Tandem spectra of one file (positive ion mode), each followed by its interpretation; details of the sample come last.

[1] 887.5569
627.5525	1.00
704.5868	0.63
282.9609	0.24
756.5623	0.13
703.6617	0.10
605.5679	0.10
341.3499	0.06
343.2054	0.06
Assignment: Tentatively the lipid PI 38:4 (C47H83O13P, [M+H]+). A better scan would help confirm this. Retention time: 36.8 min.

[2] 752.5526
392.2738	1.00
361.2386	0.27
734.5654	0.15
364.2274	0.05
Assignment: Best ion formula, uncertain: C43H79NO7P+. Retention time: 50.3 min.

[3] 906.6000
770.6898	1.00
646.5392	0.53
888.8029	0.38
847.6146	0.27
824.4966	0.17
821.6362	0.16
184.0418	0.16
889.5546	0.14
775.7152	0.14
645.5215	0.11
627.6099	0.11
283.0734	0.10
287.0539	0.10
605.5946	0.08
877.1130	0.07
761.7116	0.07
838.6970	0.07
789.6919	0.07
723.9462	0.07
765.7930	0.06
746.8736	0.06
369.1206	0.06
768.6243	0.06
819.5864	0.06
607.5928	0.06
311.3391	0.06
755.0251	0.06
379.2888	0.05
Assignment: Best ion formula, uncertain: C47H89NO13P+. Some main peaks are unassigned, so the spectrum may be mixed. Retention time: 56.1 min.

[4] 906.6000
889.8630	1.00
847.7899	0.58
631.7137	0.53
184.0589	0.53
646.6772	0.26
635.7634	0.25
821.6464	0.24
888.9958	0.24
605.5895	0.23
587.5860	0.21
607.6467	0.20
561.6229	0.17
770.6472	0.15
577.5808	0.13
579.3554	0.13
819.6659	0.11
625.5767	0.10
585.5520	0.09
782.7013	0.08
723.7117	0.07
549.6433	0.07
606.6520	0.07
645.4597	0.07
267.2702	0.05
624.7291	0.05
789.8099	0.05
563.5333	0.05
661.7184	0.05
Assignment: Best ion formula, uncertain: C47H89NO13P+. Some main peaks are unassigned, so the spectrum may be mixed. Retention time: 64.2 min.

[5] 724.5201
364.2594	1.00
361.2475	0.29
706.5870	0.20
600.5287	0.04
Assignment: Candidate ion formulas, none certain: C39H76NNaO7P+ (score 0.63, explains 71%); C41H75NO7P+ (score 0.11, explains 71%). The first would be C39H76NO7P as [M+Na]+. Retention time: 65.1 min.

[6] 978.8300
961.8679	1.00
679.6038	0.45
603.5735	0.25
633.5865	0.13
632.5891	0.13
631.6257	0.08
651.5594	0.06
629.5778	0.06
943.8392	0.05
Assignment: Best ion formula, uncertain: C63H110NO6+. The selected precursor is its M+2 isotope peak. Retention time: 68.3 min.

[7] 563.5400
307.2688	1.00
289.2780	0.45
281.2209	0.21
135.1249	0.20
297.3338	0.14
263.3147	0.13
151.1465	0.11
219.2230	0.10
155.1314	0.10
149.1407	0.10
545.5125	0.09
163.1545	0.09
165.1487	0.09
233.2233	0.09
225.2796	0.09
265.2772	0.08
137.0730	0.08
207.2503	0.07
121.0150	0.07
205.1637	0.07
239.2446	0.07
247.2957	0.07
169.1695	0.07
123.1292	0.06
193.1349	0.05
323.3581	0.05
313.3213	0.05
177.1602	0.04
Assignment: By mass alone: 163.1545 C6H19N4O+, 151.1465 C11H19+. Retention time: 72.5 min.

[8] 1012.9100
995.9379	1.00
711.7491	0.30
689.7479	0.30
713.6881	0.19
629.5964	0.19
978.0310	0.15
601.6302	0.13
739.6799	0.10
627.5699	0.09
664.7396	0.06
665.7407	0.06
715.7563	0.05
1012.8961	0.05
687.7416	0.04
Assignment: Best ion formula, uncertain: C65H120NO6+. The selected precursor is its M+2 isotope peak. Retention time: 72.8 min.

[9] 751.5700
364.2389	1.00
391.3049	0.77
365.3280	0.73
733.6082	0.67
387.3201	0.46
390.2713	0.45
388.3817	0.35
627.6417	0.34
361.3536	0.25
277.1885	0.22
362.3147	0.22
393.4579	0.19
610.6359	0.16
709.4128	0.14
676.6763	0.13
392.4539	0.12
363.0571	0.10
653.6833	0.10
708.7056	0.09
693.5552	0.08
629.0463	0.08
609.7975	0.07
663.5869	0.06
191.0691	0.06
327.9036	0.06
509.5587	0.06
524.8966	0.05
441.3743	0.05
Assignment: Candidate ion formulas, none certain: C43H80N2O6P+ (score 0.19, explains 55%). Retention time: 87.3 min.

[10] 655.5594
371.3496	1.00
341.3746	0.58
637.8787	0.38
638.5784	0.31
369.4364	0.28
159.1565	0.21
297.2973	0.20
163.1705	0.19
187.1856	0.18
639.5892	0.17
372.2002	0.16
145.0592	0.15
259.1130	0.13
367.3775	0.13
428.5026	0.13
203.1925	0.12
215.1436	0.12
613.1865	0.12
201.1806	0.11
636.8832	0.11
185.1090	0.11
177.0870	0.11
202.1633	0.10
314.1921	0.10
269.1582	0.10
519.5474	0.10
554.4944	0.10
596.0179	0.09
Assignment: By mass alone: 145.0592 C5H9N2O3+. Retention time: 87.5 min.

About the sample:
Sample origin: Homo sapiens
MS platform: LTQ Orbitrap Velos
Preparation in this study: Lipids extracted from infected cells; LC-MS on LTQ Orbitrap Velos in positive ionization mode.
Sample: time: 12 h post-infection; treatment: icSARS-CoV infection; material: cells; strain: 2B4; method: lipidomics, positive ionization, LTQ Orbitrap Velos; dose: MOI 5
Study: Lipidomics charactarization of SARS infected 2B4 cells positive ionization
Tags: proteomics
Repository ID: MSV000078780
